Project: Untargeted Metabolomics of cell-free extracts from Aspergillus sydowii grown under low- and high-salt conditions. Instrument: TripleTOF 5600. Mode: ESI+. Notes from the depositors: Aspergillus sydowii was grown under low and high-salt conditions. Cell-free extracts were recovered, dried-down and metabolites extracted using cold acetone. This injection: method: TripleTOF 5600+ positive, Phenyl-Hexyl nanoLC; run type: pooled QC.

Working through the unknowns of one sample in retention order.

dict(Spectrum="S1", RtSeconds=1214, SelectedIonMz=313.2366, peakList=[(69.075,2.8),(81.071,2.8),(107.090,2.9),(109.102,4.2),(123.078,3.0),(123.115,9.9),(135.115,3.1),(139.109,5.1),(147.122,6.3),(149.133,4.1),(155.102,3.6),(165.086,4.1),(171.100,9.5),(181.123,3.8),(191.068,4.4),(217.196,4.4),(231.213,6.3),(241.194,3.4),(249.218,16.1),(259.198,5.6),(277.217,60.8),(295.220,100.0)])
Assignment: C18H33O4+; most likely C18H32O4 as [M+H]+. No structure assigned. Some main peaks are unassigned, so the spectrum may be mixed.

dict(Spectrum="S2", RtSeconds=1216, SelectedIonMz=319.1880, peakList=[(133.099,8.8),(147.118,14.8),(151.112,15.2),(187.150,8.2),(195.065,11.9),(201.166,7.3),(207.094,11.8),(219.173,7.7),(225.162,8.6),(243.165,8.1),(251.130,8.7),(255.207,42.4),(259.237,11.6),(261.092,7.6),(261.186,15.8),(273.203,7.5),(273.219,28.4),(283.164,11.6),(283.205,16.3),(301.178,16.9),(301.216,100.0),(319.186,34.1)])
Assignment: Mass differences fit H2O to 301.178. No formula scored well. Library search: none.

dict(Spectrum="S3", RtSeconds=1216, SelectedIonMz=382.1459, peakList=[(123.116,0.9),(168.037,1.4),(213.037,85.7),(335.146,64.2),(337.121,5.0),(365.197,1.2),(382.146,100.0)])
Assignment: Tentative composition C16H25NNaO8+. Confidence 0.64.
Peaks: 213.037: C7H10NaO6+; 382.146: precursor

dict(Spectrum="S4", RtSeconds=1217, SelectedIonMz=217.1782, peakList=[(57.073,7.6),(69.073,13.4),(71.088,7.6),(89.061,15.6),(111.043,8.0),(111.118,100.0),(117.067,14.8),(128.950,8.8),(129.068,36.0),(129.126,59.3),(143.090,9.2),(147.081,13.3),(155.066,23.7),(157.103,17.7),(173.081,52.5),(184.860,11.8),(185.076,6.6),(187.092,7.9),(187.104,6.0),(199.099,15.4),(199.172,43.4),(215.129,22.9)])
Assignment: C12H25O3+; most likely C12H24O3 as [M+H]+. No structure assigned.

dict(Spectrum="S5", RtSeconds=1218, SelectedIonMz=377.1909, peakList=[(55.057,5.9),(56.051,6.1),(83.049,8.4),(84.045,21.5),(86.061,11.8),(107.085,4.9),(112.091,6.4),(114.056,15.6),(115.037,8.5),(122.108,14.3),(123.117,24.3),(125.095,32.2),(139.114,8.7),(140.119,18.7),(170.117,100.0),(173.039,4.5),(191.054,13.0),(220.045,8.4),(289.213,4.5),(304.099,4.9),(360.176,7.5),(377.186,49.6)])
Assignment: Low-mass fragments fit 123.117 C9H15+, 114.056 C5H8NO2+, 86.061 C4H8NO+, 84.045 C4H6NO+. Often a marker: 84.045 (glutamate or glutamine fragment); isomers are possible. Ranked ion formulas (unconfirmed): C16H29N2O8+ 0.17. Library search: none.

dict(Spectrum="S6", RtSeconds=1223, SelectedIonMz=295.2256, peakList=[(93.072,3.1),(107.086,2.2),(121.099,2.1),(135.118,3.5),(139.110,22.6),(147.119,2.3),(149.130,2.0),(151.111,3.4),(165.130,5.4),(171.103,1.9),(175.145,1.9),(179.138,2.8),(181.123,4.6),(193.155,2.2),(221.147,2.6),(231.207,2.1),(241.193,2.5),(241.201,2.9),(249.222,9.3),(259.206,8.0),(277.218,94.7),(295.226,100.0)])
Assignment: C18H31O3+; most likely C18H30O3 as [M+H]+. No structure assigned. Confidence 0.84.
Peaks: 181.123: C11H17O2+; 249.222: C17H29O+ (loss of CH2O2); 259.206: C18H27O+ (loss of 2 H2O); 277.218: C18H29O2+ (loss of H2O); 295.226: precursor

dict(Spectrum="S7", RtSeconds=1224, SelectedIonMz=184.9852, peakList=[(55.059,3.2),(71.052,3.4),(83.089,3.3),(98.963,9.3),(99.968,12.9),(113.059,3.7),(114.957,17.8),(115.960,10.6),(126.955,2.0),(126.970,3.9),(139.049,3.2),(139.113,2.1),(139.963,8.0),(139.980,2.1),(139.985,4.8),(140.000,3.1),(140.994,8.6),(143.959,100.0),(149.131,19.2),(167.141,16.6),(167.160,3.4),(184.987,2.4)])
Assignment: Reads as inorganic or metal-containing ion. Confidence 0.80.

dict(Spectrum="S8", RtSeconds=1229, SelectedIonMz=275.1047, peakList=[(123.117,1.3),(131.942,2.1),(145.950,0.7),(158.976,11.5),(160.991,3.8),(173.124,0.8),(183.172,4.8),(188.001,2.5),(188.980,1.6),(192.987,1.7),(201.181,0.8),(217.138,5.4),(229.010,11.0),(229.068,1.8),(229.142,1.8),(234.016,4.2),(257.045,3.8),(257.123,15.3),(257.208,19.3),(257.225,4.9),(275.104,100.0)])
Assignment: Composition C17H16NaO2+; not identified further. This ion alone may not settle the call.

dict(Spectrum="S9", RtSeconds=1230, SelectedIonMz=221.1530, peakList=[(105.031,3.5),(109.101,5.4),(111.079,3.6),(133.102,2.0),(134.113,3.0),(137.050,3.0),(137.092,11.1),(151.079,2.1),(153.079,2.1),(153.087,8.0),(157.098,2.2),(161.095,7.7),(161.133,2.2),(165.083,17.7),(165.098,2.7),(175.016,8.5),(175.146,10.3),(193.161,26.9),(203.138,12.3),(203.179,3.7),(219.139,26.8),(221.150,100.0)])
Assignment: Low-mass fragments fit 161.133 C12H17+, 133.102 C10H13+, 109.101 C8H13+. No formula scored well. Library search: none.

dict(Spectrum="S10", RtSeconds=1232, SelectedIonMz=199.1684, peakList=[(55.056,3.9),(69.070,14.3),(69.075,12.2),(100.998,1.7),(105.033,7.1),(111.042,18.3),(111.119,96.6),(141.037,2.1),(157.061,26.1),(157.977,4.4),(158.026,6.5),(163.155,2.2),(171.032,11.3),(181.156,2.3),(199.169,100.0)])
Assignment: Tentative composition C12H23O2+. This scan alone may not settle the call.

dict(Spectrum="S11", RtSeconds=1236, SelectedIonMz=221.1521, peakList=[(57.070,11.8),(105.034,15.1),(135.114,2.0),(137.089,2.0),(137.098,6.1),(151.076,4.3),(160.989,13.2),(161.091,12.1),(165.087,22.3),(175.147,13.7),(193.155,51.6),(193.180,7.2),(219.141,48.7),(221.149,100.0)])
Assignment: Mass differences fit CH2O2 to 175.147. Low-mass fragments fit 57.070 C4H9+. No formula scored well. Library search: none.

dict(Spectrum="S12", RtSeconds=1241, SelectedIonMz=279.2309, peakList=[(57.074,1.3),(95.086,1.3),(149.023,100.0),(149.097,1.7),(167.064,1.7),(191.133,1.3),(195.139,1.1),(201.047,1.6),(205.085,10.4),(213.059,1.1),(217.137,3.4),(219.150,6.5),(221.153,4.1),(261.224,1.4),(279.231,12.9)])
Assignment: Tentative composition C18H31O2+. This ion alone may not settle the call. Some main peaks are unassigned, so the spectrum may be mixed.

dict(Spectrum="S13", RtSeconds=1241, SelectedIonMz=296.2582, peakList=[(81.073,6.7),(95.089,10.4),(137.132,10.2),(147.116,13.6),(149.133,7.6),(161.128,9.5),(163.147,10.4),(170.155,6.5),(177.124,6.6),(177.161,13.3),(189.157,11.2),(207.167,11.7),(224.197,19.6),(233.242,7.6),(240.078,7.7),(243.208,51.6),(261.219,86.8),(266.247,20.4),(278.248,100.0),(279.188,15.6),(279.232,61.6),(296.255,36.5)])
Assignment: Composition C18H34NO2+; not identified further.

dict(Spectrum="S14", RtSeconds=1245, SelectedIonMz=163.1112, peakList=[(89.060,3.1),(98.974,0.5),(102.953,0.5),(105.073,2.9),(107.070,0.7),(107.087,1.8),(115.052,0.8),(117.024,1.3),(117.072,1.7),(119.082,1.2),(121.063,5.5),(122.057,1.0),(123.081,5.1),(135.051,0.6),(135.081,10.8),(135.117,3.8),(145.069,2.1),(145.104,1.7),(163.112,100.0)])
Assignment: Composition C11H15O+; not identified further. This scan alone may not settle the call. Confidence 0.98.
Peaks: 107.087: C8H11+ (loss of C3H4O); 123.081: C8H11O+ (loss of C3H4); 135.081: C9H11O+ (loss of C2H4); 135.117: C10H15+ (loss of CO); 163.112: precursor

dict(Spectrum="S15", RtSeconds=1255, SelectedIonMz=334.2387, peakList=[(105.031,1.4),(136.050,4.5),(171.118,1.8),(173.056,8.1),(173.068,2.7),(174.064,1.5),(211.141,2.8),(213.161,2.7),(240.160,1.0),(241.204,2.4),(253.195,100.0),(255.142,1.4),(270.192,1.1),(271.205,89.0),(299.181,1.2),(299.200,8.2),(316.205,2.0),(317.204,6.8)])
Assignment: C20H32NO3+; most likely C20H28O3 as [M+NH4]+. No structure assigned. Confidence 0.85.
Peaks: 253.195: C19H25+ (loss of CH7NO3); 271.205: C19H27O+ (loss of CH5NO2); 299.200: C20H27O2+ (loss of H2O + NH3)

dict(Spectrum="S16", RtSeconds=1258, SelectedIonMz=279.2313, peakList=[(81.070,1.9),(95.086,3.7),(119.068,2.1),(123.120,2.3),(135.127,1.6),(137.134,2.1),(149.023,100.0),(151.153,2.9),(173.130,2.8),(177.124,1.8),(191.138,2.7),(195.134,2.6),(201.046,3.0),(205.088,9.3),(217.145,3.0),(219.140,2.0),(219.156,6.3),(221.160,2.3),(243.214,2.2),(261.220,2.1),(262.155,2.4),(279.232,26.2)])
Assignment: Tentative composition C18H31O2+. This scan alone may not settle the call. Some main peaks are unassigned, so the spectrum may be mixed.

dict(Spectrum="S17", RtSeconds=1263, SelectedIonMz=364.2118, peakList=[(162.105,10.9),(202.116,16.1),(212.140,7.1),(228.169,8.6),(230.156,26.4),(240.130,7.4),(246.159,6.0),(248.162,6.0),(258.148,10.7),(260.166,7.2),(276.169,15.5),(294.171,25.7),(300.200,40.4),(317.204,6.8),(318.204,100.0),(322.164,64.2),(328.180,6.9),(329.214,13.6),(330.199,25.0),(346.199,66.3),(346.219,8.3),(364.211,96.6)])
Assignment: C20H30NO5+; most likely C20H29NO5 as [M+H]+. No structure assigned. Confidence 0.77.
Peaks: 258.148: C16H20NO2+; 260.166: C16H22NO2+; 294.171: C16H24NO4+ (loss of C4H6O); 318.204: C19H28NO3+ (loss of CH2O2); 322.164: C17H24NO5+ (loss of C3H6); 346.199: C20H28NO4+ (loss of H2O); 364.211: precursor

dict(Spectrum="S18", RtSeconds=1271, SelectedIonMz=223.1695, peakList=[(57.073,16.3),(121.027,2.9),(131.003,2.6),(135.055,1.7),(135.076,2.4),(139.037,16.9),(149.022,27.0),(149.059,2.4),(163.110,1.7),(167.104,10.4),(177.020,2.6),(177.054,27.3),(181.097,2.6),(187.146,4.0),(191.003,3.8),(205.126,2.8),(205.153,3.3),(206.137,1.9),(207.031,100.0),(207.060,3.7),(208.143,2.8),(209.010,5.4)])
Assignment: Reads as siloxane background ion. This scan alone may not settle the call. Confidence 0.92.

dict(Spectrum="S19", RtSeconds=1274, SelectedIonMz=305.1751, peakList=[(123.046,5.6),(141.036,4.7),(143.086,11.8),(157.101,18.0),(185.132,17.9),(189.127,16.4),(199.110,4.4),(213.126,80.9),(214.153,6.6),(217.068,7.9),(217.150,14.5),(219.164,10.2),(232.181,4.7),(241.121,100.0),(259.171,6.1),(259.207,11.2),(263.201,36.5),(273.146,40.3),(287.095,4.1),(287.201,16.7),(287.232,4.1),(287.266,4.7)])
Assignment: Tentative composition C18H25O4+. This scan alone may not settle the call. Confidence 0.74.
Peaks: 143.086: C11H11+; 157.101: C12H13+; 185.132: C14H17+; 189.127: C13H17O+; 213.126: C15H17O+ (loss of C3H8O3); 241.121: C16H17O2+ (loss of C2H8O2); 259.171: C17H23O2+ (loss of CH2O2); 273.146: C17H21O3+ (loss of CH4O)

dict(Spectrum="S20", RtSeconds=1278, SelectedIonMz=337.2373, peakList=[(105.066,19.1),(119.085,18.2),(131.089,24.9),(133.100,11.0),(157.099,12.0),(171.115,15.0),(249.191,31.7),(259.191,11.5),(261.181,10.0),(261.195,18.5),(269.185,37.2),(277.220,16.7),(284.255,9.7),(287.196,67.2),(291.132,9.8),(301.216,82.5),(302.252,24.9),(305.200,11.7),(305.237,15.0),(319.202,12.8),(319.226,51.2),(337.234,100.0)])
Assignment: Mass differences fit H2O to 319.226, 2 H2O to 301.216, C6H6 to 259.191. No formula scored well. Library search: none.

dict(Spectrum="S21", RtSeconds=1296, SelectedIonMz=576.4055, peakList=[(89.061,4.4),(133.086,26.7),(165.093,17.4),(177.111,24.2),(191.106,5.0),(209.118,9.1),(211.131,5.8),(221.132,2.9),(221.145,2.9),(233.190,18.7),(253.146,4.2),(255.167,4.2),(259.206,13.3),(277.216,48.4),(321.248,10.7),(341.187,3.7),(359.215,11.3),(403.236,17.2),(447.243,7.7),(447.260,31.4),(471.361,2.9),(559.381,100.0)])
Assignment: Tentatively Anapoe-X-114, CC(C)(C)CC(C)(C)c1ccc(OCCOCCOCCOCCOCCOCCOCCOCCO)cc1 (C30H54O9, [M+NH4]+). Class: Benzene and substituted derivatives. Confidence 0.65.
Chance of each structure for C30H54O9 [M+NH4]+: Anapoe-X-114, CC(C)(C)CC(C)(C)c1ccc(OCCOCCOCCOCCOCCOCCOCCOCCO)cc1: 0.65; none of these: 0.35
Peaks: 133.086: C6H13O3+; 177.111: C8H17O4+; 191.106: C12H15O2+; 209.118: C12H17O3+; 211.131: C12H19O3+; 233.190: C16H25O+; 259.206: C18H27O+; 277.216: C18H29O2+; 403.236: C20H35O8+; 447.260: C22H39O9+; 559.381: C30H55O9+ (loss of NH3)

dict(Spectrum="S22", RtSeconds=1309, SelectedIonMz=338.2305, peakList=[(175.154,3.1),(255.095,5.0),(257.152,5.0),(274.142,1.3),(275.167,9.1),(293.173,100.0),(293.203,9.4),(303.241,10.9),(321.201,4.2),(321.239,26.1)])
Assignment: Mass differences fit C2H7N to 293.173. Ranked ion formulas (unconfirmed): C19H32NO4+ 0.54. Assuming C19H32NO4+: fragments: 293.173 C17H25O4+, 257.152 C17H21O2+. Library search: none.
